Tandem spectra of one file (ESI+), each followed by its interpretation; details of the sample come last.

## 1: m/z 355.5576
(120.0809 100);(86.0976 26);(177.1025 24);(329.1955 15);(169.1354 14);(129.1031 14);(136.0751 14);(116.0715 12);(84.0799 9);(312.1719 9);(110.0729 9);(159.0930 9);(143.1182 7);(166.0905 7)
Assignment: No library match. No formula scored well. Low-mass fragments fit 143.1182 C7H15N2O+, 120.0809 C8H10N+. Often a marker: 120.0809 (phenylalanine immonium); isomers are possible. Elutes at 2.9 min.

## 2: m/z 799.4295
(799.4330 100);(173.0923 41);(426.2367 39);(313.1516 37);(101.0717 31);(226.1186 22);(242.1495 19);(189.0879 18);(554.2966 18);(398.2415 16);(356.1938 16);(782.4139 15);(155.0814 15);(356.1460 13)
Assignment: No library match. No formula scored well. Low-mass fragments fit 173.0923 C7H13N2O3+, 155.0814 C7H11N2O2+, 101.0717 C4H9N2O+. Elutes at 3.1 min.

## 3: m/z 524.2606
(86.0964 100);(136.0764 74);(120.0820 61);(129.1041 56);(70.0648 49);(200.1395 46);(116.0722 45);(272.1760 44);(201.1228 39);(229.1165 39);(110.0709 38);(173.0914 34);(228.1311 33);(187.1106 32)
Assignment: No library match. No formula scored well. Low-mass fragments fit 136.0764 C8H10NO+, 110.0709 C5H8N3+, 86.0964 C5H12N+, 70.0648 C4H8N+. Often a marker: 136.0764 (tyrosine immonium), 110.0709 (histidine immonium), 86.0964 (leucine or isoleucine immonium); isomers are possible. Elutes at 3.3 min.

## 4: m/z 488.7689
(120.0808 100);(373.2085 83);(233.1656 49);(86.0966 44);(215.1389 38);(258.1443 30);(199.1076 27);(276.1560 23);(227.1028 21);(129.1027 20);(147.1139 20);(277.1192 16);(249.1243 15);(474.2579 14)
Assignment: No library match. No formula scored well. Low-mass fragments fit 129.1027 C6H13N2O+, 120.0808 C8H10N+, 86.0966 C5H12N+. Often a marker: 120.0808 (phenylalanine immonium), 86.0966 (leucine or isoleucine immonium); isomers are possible. Elutes at 3.3 min.

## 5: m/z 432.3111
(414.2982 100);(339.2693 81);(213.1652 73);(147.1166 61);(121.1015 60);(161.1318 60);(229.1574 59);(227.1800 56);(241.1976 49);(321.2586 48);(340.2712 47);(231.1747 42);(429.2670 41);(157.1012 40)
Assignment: Ion formula C26H42NO4+; adduct and structure open. Elutes at 4.8 min.

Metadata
Organism or sample type: Acinonyx jubatus
Mass spectrometer: maXis
Sample metadata: extract: 50% methanol; method: C18 UHPLC, maXis Q-TOF, positive mode; treatment: beef-only diet; material: feces
Data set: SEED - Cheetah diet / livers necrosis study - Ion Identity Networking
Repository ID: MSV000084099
